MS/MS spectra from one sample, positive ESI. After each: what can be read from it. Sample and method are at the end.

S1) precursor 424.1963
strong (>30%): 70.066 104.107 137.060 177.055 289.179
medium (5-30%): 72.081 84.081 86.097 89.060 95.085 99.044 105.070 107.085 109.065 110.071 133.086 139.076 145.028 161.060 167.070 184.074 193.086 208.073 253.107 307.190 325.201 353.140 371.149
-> Best ion formula, uncertain: C21H30NO8+. Observed at 2.8 min.
Peak assignments: m/z 371.149 C21H23O6+ loss of 2 H2O + NH3; m/z 353.140 C21H21O5+ loss of H9NO3; m/z 325.201 C18H29O5+ loss of C3HNO3; m/z 307.190 C18H27O4+; m/z 289.179 C18H25O3+; m/z 253.107 C13H17O5+; m/z 193.086 C11H13O3+; m/z 177.055 C10H9O3+; m/z 167.070 C9H11O3+; m/z 161.060 C10H9O2+; m/z 145.028 C9H5O2+; m/z 139.076 C8H11O2+; m/z 137.060 C8H9O2+; m/z 133.086 C6H13O3+; m/z 109.065 C7H9O+; m/z 107.085 C8H11+; m/z 105.070 C8H9+; m/z 99.044 C5H7O2+; m/z 95.085 C7H11+; m/z 89.060 C4H9O2+

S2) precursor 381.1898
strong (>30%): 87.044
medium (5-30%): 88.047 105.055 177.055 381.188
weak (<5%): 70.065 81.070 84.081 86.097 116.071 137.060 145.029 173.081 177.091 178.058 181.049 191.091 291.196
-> Fragments with one fitting formula: 105.055 C4H9O3+, 87.044 C4H7O2+. Observed at 2.9 min.

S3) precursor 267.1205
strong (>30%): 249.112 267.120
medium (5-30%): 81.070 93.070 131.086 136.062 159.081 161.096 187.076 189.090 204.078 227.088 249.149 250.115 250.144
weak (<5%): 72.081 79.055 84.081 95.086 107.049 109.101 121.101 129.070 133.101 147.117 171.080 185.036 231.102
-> Fragments with one fitting formula: 131.086 C10H11+, 93.070 C7H9+, 81.070 C6H9+. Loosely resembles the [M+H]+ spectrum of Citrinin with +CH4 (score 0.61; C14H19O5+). Observed at 2.9 min.

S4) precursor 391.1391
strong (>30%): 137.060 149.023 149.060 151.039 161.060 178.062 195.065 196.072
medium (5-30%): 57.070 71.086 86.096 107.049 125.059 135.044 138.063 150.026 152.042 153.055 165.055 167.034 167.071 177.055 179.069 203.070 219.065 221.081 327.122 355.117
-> Losses from the precursor: 2 H2O to 355.117, CH2O2 + H2O to 327.122. Fragments with one fitting formula: 153.055 C8H9O3+, 107.049 C7H7O+, 86.096 C5H12N+, 71.086 C5H11+, 57.070 C4H9+. Candidate ion formulas, none certain: C21H19N4O4+, score 0.32. Observed at 2.9 min.

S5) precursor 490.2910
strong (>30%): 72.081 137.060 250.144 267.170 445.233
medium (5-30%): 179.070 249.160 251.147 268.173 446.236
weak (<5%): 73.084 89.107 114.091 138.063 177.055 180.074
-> Best ion formula, uncertain: C26H40N3O6+. Observed at 2.8 min.
Peak assignments: m/z 445.233 C24H33N2O6+ loss of C2H7N; m/z 267.170 C14H23N2O3+; m/z 250.144 C14H20NO3+; m/z 249.160 C14H21N2O2+; m/z 179.070 C10H11O3+; m/z 137.060 C8H9O2+; m/z 72.081 C4H10N+

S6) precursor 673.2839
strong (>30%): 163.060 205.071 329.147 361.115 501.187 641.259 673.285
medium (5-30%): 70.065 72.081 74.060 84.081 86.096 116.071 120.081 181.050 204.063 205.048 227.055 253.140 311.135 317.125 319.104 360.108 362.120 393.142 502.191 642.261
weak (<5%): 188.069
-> Likely formula C34H42N4O9 ([M+Na]+, ion C34H42N4NaO9+). Observed at 2.9 min.
Peak assignments: m/z 673.285 C34H42N4NaO9+ precursor; m/z 641.259 C33H38N4NaO8+ loss of CH4O; m/z 204.063 C9H11NNaO3+; m/z 188.069 C9H11NNaO2+; m/z 120.081 C8H10N+; m/z 116.071 C5H10NO2+; m/z 86.096 C5H12N+; m/z 84.081 C5H10N+; m/z 74.060 C3H8NO+; m/z 72.081 C4H10N+; m/z 70.065 C4H8N+
Possible structures for C34H42N4O9 [M+Na]+ (probability): COC(=O)C1C(=O)c2c([nH]c(CC3NC(=O)C(C)=C3CCO)c2C)C1c1[nH]c(CC2NC(=O)C(CCO)=C2C)c(C)c1CCC(=O)O (in silico) (10%); something else (90%)

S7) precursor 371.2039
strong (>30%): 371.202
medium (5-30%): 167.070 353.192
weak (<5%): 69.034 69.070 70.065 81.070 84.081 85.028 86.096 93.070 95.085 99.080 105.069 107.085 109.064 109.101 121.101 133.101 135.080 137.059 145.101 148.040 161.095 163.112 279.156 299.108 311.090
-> Fragments with one fitting formula: 163.112 C11H15O+, 145.101 C11H13+, 133.101 C10H13+, 121.101 C9H13+, 109.101 C8H13+, 107.085 C8H11+, 105.069 C8H9+, 95.085 C7H11+, 93.070 C7H9+, 86.096 C5H12N+, 85.028 C4H5O2+, 84.081 C5H10N+, 81.070 C6H9+, 70.065 C4H8N+, 69.070 C5H9+, 69.034 C4H5O+. Possible markers: 86.096 (leucine or isoleucine immonium), 84.081 (lysine or pipecolate immonium), 70.065 (proline immonium). Candidate ion formulas, none certain: C14H31N2O9+, score 0.14. Observed at 2.8 min.

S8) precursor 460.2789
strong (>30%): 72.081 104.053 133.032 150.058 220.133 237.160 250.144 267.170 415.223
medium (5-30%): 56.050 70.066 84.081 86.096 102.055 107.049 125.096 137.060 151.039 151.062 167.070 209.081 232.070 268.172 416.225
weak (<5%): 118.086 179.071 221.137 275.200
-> Losses from the precursor: C2H7N to 415.223. Fragments with one fitting formula: 125.096 C8H13O+, 102.055 C4H8NO2+, 86.096 C5H12N+, 84.081 C5H10N+, 72.081 C4H10N+, 70.066 C4H8N+, 56.050 C3H6N+. Observed at 2.8 min.

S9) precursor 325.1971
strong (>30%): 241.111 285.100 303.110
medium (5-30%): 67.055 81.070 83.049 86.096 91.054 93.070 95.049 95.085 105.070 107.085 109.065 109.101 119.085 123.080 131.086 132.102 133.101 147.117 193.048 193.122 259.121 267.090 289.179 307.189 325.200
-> Fragments with one fitting formula: 147.117 C11H15+, 133.101 C10H13+, 131.086 C10H11+, 123.080 C8H11O+, 119.085 C9H11+, 109.101 C8H13+, 109.065 C7H9O+, 107.085 C8H11+, 105.070 C8H9+, 95.085 C7H11+, 93.070 C7H9+, 91.054 C7H7+, 86.096 C5H12N+, 83.049 C5H7O+, 81.070 C6H9+, 67.055 C5H7+. Possible markers: 86.096 (leucine or isoleucine immonium). Observed at 2.8 min.

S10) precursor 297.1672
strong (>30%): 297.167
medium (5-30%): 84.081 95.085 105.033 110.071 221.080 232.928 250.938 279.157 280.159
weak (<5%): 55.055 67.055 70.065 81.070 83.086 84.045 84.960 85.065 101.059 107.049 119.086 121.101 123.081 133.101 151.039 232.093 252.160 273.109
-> Losses from the precursor: H2O to 279.157. Fragments with one fitting formula: 133.101 C10H13+, 121.101 C9H13+, 119.086 C9H11+, 95.085 C7H11+, 85.065 C5H9O+, 84.081 C5H10N+, 84.045 C4H6NO+, 83.086 C6H11+, 81.070 C6H9+, 70.065 C4H8N+, 67.055 C5H7+, 55.055 C4H7+. Possible markers: 84.081 (lysine or pipecolate immonium), 84.045 (glutamate or glutamine fragment), 70.065 (proline immonium). Observed at 2.8 min.

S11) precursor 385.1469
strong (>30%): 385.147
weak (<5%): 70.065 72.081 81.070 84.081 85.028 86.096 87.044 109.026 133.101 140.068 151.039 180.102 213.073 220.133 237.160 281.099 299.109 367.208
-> Fragments with one fitting formula: 133.101 C10H13+, 87.044 C4H7O2+, 86.096 C5H12N+, 85.028 C4H5O2+, 84.081 C5H10N+, 81.070 C6H9+, 72.081 C4H10N+, 70.065 C4H8N+. Possible markers: 86.096 (leucine or isoleucine immonium), 84.081 (lysine or pipecolate immonium), 70.065 (proline immonium). Observed at 2.9 min.

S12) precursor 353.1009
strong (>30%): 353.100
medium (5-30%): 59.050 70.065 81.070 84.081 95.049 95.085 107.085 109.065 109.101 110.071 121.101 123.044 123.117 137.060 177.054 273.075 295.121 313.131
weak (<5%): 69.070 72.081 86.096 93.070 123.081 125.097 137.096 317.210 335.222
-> Possibly a dimer of the ion at 177.054. Fragments with one fitting formula: 125.097 C8H13O+, 123.117 C9H15+, 123.081 C8H11O+, 121.101 C9H13+, 110.071 C5H8N3+, 109.101 C8H13+, 107.085 C8H11+, 95.085 C7H11+, 93.070 C7H9+, 86.096 C5H12N+, 84.081 C5H10N+, 81.070 C6H9+, 72.081 C4H10N+, 70.065 C4H8N+, 69.070 C5H9+, 59.050 C3H7O+. Possible markers: 110.071 (histidine immonium), 86.096 (leucine or isoleucine immonium), 84.081 (lysine or pipecolate immonium). Candidate ion formulas, none certain: C12H21N2O8S+, score 0.23. Observed at 2.9 min.

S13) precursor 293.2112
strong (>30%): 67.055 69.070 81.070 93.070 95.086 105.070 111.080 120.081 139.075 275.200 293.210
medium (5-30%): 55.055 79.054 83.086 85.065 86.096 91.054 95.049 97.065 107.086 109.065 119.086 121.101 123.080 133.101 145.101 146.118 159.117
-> Losses from the precursor: H2O to 275.200. Fragments with one fitting formula: 159.117 C12H15+, 145.101 C11H13+, 133.101 C10H13+, 123.080 C8H11O+, 121.101 C9H13+, 119.086 C9H11+, 109.065 C7H9O+, 107.086 C8H11+, 105.070 C8H9+, 97.065 C6H9O+, 95.086 C7H11+, 93.070 C7H9+, 91.054 C7H7+, 86.096 C5H12N+, 85.065 C5H9O+, 83.086 C6H11+, 81.070 C6H9+, 79.054 C6H7+, 69.070 C5H9+, 67.055 C5H7+, 55.055 C4H7+. Possible markers: 91.054 (benzyl or tropylium), 86.096 (leucine or isoleucine immonium). Observed at 2.8 min.

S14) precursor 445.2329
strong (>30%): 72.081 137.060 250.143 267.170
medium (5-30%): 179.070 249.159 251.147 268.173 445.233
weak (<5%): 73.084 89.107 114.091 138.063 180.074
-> [M+H]+ of C24H32N2O6; best candidate, uncertain: JBIR-94, COc1cc(CCC(=O)NCCCCNC(=O)CCc2ccc(O)c(OC)c2)ccc1O. Class: Phenols. Observed at 2.8 min.
Peak assignments: m/z 445.233 C24H33N2O6+ precursor; m/z 267.170 C14H23N2O3+; m/z 250.143 C14H20NO3+; m/z 249.159 C14H21N2O2+; m/z 179.070 C10H11O3+; m/z 137.060 C8H9O2+; m/z 72.081 C4H10N+
Possible structures for C24H32N2O6 [M+H]+ (probability): JBIR-94, COc1cc(CCC(=O)NCCCCNC(=O)CCc2ccc(O)c(OC)c2)ccc1O (70%); something else (30%)

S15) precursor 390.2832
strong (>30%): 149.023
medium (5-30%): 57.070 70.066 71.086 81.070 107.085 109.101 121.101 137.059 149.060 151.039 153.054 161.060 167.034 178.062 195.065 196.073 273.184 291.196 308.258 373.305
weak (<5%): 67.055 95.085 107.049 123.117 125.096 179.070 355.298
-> Best ion formula, uncertain: C20H40NO6+. A better scan would help confirm this. Observed at 2.9 min.
Peak assignments: m/z 308.258 C19H34NO2+ loss of CH6O4; m/z 291.196 C18H27O3+ loss of C2H13NO3; m/z 273.184 C18H25O2+; m/z 195.065 C10H11O4+; m/z 179.070 C10H11O3+; m/z 167.034 C8H7O4+; m/z 161.060 C10H9O2+; m/z 153.054 C8H9O3+; m/z 151.039 C8H7O3+; m/z 149.060 C9H9O2+; m/z 149.023 C8H5O3+; m/z 137.059 C8H9O2+; m/z 125.096 C8H13O+; m/z 123.117 C9H15+; m/z 121.101 C9H13+; m/z 109.101 C8H13+; m/z 107.085 C8H11+; m/z 107.049 C7H7O+; m/z 95.085 C7H11+; m/z 81.070 C6H9+; m/z 71.086 C5H11+; m/z 67.055 C5H7+; m/z 57.070 C4H9+

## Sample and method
Source: Mus musculus
MS platform: Q Exactive
This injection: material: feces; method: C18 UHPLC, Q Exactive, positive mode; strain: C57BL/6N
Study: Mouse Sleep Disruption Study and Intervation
Tags: Sleep Disruption
